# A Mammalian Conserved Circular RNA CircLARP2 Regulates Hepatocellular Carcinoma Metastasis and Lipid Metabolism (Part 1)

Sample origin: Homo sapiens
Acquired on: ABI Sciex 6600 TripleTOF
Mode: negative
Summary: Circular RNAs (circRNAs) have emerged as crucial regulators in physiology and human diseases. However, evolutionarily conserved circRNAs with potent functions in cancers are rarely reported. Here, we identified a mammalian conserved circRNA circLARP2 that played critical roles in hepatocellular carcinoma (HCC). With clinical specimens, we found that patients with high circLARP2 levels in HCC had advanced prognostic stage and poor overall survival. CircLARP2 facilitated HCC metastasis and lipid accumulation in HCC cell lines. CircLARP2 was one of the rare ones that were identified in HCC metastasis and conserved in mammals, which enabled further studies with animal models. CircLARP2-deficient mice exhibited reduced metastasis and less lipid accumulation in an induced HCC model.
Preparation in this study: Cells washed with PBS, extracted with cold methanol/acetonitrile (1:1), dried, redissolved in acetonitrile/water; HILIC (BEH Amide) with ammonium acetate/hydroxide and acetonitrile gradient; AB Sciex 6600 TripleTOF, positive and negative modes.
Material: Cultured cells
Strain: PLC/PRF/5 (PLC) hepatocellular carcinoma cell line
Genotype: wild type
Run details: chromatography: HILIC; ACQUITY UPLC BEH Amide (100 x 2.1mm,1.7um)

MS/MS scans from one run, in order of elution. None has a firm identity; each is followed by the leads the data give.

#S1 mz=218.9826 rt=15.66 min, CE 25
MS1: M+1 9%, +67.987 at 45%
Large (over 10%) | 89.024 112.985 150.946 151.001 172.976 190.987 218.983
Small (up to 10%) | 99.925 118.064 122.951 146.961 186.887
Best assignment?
Likely inorganic or metal-containing ion.

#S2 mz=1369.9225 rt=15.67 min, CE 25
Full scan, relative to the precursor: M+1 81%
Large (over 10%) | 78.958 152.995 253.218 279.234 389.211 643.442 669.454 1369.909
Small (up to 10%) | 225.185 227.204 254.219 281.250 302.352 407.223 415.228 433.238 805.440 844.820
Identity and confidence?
Assigned ions: 253.218 C16H29O2-, 152.995 C3H6O5P-. Likely formula C75H136O17P2 ([M-H]-, ion C75H135O17P2-). Likely class: Glycerophospholipids.

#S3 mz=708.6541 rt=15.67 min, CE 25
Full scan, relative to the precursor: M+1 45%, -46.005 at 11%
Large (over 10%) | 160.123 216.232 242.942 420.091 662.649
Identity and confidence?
Mass differences fit CH2O2 to 662.649. Best ion formula, uncertain: C44H86NO5-.

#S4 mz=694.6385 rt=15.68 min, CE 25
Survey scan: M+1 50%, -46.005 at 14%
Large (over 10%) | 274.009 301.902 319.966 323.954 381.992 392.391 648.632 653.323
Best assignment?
Mass differences fit CH2O2 to 648.632. Peaks explained: 648.632 C42H82NO3-, 392.391 C26H50NO-. Best ion formula, uncertain: C43H84NO5-. Much of the strong signal is not assigned to this ion.

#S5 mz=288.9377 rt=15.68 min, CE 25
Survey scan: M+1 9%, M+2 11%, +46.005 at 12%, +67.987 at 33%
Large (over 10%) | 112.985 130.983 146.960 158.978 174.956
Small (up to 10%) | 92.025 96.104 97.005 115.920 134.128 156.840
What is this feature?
Likely inorganic or metal-containing ion.

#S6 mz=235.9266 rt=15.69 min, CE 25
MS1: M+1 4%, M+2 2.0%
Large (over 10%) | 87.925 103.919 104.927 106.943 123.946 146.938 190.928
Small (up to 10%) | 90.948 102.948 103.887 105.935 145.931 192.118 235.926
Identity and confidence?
Likely inorganic or metal-containing ion.

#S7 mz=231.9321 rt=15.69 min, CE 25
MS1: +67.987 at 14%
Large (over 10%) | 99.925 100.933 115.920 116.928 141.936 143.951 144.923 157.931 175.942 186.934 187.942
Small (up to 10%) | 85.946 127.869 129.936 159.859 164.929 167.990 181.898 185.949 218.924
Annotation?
Likely inorganic or metal-containing ion.

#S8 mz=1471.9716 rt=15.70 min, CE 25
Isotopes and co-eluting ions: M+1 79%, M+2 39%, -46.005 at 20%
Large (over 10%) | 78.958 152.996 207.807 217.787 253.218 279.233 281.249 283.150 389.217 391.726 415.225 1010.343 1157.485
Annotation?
Best ion formula, uncertain: C83H141O17P2-. Likely class: Glycerophospholipids.

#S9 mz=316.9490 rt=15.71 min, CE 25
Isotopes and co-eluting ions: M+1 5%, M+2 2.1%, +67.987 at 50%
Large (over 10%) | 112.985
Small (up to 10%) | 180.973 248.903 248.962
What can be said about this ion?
Likely inorganic or metal-containing ion.

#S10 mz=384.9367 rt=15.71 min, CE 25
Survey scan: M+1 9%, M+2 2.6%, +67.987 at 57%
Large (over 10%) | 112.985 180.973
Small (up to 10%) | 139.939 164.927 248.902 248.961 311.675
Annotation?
Likely salt cluster ion: C6O6F9Na2-.

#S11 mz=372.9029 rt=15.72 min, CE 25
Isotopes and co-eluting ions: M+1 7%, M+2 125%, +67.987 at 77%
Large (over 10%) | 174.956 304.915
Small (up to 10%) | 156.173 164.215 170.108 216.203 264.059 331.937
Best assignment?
Likely inorganic or metal-containing ion. This scan alone may not settle the call.

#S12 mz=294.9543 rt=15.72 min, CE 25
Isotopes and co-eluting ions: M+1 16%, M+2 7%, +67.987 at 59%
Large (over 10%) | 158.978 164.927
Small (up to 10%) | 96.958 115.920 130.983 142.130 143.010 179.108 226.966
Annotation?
Likely inorganic or metal-containing ion.

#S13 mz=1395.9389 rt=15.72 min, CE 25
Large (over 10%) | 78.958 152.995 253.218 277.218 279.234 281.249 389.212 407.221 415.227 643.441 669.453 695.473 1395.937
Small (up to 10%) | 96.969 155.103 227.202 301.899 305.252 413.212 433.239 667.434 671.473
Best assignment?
Main product ions: 279.234 C18H31O2-, 253.218 C16H29O2-. Best ion formula, uncertain: C77H137O17P2-.

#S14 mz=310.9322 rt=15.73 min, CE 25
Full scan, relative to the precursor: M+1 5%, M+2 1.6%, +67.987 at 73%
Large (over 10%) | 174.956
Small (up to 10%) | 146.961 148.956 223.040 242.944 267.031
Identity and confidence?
Likely inorganic or metal-containing ion.

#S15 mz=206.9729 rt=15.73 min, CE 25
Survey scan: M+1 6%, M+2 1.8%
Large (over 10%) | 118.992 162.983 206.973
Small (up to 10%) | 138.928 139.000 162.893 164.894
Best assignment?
Likely inorganic or metal-containing ion.

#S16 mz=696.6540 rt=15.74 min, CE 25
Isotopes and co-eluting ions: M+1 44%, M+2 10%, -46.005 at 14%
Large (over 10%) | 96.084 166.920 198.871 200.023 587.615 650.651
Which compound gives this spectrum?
Best ion formula, uncertain: C43H86NO5-. Much of the strong signal is not assigned to this ion.

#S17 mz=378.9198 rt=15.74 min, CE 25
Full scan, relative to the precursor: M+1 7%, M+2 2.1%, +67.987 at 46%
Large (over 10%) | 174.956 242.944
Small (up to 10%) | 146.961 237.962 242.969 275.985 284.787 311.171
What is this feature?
Likely inorganic or metal-containing ion.

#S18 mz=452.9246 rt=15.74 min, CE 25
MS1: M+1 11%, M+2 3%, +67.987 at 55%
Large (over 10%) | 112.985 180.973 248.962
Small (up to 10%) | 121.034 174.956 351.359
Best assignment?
Likely inorganic or metal-containing ion.

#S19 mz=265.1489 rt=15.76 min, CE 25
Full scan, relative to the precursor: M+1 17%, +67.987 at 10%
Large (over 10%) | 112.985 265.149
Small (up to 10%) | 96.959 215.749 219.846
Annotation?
Best ion formula, uncertain: C12H25O4S-.
